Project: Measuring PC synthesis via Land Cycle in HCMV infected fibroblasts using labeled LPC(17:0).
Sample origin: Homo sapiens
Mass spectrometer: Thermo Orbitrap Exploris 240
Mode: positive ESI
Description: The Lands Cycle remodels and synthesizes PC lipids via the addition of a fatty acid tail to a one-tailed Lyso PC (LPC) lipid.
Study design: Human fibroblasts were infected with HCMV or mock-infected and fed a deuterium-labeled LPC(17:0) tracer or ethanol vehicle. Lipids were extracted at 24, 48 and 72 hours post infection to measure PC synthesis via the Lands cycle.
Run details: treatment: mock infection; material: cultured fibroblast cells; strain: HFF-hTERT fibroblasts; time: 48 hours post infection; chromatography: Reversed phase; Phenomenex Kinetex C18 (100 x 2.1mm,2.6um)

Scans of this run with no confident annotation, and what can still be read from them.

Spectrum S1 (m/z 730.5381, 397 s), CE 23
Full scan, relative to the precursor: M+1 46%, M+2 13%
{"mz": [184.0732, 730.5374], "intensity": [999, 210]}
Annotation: Ion C40H77NO8P+, likely [M+H]+ of C40H76NO8P; structure open. Confidence 0.88.
Fragment ions: 730.5374: precursor | 184.0732: C5H15NO4P+

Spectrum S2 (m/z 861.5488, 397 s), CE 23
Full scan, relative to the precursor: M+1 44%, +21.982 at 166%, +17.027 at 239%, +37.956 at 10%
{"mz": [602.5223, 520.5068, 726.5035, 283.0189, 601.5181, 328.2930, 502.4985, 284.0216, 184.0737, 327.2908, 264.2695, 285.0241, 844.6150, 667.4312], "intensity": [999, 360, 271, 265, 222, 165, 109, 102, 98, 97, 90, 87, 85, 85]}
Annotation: Ion formula C45H82O13P+; adduct and structure open. Another ion of the same compound would help confirm this.

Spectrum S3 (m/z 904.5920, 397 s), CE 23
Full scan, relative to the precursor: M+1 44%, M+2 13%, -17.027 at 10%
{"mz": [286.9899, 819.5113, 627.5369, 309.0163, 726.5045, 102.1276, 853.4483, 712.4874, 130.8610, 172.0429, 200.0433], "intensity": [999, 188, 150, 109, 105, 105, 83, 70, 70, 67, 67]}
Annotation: Ion C47H87NO13P+, likely [M+NH4]+ of C47H83O13P; structure open. Confidence 0.88.
Fragment ions: 627.5369: C44H69NO+• | 309.0163: C13H10O7P+

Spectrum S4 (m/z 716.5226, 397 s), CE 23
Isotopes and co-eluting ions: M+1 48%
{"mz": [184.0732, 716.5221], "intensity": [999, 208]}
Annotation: Ion C39H75NO8P+, likely [M+H]+ of C39H74NO8P; structure open. A better scan would help confirm this. Confidence 0.77.
Fragment ions: 716.5221: precursor | 184.0732: C5H15NO4P+

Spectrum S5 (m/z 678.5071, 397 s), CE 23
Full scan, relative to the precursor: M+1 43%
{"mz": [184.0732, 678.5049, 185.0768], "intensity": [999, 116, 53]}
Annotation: Probably PC 28:0, C36H72NO8P, as [M+H]+. Confidence 0.72.
Fragment ions: 678.5049: precursor | 184.0732: C5H15NO4P+

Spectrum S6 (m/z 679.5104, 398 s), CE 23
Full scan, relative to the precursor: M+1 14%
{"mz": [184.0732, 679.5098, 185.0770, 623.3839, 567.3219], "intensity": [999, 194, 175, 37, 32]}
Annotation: Tentatively the lipid PC 28:0 (C36H72NO8P, [M+H]+). The selected precursor is its M+1 isotope peak. Confidence 0.67.

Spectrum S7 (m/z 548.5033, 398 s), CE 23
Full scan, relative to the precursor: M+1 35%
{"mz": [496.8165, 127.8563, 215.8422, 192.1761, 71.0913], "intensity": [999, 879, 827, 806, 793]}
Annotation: Reads as inorganic or metal-containing ion. Confidence 0.65.

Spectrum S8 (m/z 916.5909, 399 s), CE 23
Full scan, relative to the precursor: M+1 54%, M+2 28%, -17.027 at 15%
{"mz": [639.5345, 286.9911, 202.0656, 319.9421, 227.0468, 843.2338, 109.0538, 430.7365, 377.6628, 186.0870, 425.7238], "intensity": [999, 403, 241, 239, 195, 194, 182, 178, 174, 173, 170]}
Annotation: Tentative composition C48H87NO13P+. Confidence 0.57.
Fragment ions: 639.5345: C42H71O4+ | 286.9911: C9H5NO10+• | 227.0468: C10H12O4P+ | 202.0656: C15H8N+

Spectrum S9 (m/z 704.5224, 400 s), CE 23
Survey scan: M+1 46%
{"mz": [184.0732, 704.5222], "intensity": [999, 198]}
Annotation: Lipid PC 30:1 (C38H74NO8P, [M+H]+); chains and positions are not fixed. Another ion of the same compound would help confirm this. Confidence 0.91.
Fragment ions: 704.5222: precursor | 184.0732: C5H15NO4P+

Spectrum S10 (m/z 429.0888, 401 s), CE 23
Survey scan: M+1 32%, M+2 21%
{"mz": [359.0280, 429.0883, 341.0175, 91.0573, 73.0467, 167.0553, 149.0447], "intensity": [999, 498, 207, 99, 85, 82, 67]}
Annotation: Reads as siloxane background ion. Confidence 0.95.

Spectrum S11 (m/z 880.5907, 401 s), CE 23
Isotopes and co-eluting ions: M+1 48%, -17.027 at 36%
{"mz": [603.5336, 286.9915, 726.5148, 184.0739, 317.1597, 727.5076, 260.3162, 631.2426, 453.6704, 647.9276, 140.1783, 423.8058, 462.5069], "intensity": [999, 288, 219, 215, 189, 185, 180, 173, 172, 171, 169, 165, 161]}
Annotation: Tentative composition C45H87NO13P+. Confidence 0.55.
Fragment ions: 726.5148: C40H72NO10+ (loss of C5H15O3P) | 603.5336: C39H71O4+ | 317.1597: C15H25O7+ | 286.9915: C9H5NO10+• | 184.0739: C5H15NO4P+

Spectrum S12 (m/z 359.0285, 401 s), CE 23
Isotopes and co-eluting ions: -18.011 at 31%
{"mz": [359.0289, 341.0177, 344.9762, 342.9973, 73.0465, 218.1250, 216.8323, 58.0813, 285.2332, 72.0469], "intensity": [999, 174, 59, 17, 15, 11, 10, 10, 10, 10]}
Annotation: Reads as siloxane background ion. Confidence 0.95.

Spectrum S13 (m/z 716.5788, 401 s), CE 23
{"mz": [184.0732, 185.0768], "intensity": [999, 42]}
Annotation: Probably SM 35:2;O2, C40H79N2O6P, as [M+H]+. The selected precursor is its M+1 isotope peak. Confidence 0.78. The spectrum may be mixed.

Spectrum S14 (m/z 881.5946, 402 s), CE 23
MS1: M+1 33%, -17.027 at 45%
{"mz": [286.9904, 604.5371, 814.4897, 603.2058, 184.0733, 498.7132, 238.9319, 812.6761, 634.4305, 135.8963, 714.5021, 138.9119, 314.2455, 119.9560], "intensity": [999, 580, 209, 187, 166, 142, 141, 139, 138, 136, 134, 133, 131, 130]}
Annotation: Tentative composition C45H87NO13P+. The selected precursor is its M+1 isotope peak.

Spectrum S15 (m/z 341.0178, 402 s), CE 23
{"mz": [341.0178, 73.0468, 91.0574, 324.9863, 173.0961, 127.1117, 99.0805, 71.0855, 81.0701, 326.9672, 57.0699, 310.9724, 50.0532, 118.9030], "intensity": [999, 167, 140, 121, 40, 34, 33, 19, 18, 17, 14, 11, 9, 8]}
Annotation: Reads as metal adduct ion. Confidence 0.82.

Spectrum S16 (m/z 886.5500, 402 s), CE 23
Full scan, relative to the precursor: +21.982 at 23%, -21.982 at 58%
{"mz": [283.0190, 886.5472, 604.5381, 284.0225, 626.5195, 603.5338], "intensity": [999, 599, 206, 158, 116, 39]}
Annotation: Probably PI 36:2, C45H83O13P, as [M+Na]+. The selected precursor is its M+1 isotope peak. Confidence 0.89.

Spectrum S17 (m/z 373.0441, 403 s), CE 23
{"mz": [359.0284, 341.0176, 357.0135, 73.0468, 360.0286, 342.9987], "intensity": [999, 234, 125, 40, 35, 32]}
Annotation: Reads as siloxane background ion. Confidence 0.95.

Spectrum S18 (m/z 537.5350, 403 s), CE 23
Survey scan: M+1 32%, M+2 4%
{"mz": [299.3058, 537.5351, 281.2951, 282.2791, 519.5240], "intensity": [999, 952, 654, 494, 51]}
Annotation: [M+H]+ of C34H68N2O2; a weak lead is N-[2-(hexadecanoylamino)ethyl]hexadecanamide, CCCCCCCCCCCCCCCC(=O)NCCNC(=O)CCCCCCCCCCCCCCC or something close to it. Confidence 0.51.
Fragment ions: 537.5351: precursor | 519.5240: C34H67N2O+ (loss of H2O) | 299.3058: C18H39N2O+ | 282.2791: C18H36NO+ | 281.2951: C18H37N2+
Candidates for C34H68N2O2 [M+H]+, with the chance of each: N-[2-(hexadecanoylamino)ethyl]hexadecanamide, CCCCCCCCCCCCCCCC(=O)NCCNC(=O)CCCCCCCCCCCCCCC: 0.28 | 2-hexyl-N-[2-(2-hexyldecanoylamino)ethyl]decanamide, CCCCCCCCC(CCCCCC)C(=O)NCCNC(=O)C(CCCCCC)CCCCCCCC: 0.03 | none of these: 0.69

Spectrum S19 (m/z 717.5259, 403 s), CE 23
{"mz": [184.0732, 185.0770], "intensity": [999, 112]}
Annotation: Tentative composition C39H75NO8P+.

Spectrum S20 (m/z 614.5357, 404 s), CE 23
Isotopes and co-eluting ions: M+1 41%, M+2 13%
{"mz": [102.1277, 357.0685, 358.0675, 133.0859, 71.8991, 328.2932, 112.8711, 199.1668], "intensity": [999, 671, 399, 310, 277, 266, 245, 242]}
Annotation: Ion formula C36H72NO6+; adduct and structure open. A better scan would help confirm this.

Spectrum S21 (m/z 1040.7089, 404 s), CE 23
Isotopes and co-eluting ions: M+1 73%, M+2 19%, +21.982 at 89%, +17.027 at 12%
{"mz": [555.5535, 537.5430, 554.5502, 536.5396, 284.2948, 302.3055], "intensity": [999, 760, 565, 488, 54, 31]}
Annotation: Ion formula C53H102NO18+; adduct and structure open. Much of the strong signal is not assigned to this ion.

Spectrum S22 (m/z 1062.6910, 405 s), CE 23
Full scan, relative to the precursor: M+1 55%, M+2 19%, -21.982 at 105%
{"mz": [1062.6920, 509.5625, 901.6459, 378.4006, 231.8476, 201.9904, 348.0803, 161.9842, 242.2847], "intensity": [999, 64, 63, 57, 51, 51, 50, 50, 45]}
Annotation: Ion formula C53H101NNaO18+; adduct and structure open. Another ion of the same compound would help confirm this.

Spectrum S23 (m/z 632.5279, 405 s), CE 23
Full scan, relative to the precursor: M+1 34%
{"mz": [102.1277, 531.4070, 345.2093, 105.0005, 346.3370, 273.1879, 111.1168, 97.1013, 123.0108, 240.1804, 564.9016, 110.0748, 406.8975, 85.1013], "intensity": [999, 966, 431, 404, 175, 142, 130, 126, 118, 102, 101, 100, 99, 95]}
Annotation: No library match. Ranked ion formulas (unconfirmed): C36H74NO5S+ (score 0.13, explains 63%).

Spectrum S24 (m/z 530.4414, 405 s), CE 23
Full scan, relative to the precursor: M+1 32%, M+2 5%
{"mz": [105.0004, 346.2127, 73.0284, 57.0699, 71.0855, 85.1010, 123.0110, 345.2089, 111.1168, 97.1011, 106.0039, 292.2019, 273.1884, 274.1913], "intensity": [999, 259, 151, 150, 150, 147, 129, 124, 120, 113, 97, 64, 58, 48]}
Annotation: Ion formula C30H60NO6+; adduct and structure open. A better scan would help confirm this. Much of the strong signal is not assigned to this ion.

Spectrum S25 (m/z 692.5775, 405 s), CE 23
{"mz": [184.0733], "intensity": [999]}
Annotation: Probably SM 33:0;O2, C38H79N2O6P, as [M+H]+. The selected precursor is its M+1 isotope peak. Confidence 0.88. The spectrum may be mixed.

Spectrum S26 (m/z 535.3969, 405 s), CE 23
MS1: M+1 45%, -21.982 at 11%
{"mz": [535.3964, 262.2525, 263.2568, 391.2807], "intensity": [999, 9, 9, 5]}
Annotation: Tentative composition C30H56NaO6+. Another ion of the same compound would help confirm this.

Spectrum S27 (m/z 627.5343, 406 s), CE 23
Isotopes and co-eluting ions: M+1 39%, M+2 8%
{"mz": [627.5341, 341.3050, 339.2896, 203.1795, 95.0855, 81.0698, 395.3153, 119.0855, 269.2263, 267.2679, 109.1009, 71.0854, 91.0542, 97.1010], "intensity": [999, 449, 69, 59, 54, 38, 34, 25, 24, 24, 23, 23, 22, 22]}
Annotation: Tentative composition C41H71O4+. Confidence 0.75.
Fragment ions: 627.5341: precursor | 395.3153: C24H43O4+ | 341.3050: C21H41O3+ | 339.2896: C21H39O3+ | 269.2263: C20H29+ | 267.2679: C18H35O+ | 203.1795: C15H23+ | 119.0855: C9H11+ | 109.1009: C8H13+ | 97.1010: C7H13+ | 95.0855: C7H11+ | 91.0542: C7H7+ | 81.0698: C6H9+ | 71.0854: C5H11+

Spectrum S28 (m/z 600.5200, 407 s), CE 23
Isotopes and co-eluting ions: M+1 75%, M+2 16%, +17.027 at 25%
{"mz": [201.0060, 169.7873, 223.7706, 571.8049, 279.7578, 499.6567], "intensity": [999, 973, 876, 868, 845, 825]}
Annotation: Reads as inorganic or metal-containing ion. Confidence 0.65.

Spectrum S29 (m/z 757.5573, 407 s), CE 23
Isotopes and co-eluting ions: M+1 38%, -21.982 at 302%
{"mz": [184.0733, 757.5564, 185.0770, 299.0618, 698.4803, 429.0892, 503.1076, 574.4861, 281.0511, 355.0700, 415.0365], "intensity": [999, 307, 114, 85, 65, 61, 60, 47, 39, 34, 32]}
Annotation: Probably PC 34:3, C42H78NO8P, as [M+H]+. The selected precursor is its M+1 isotope peak. Confidence 0.89.
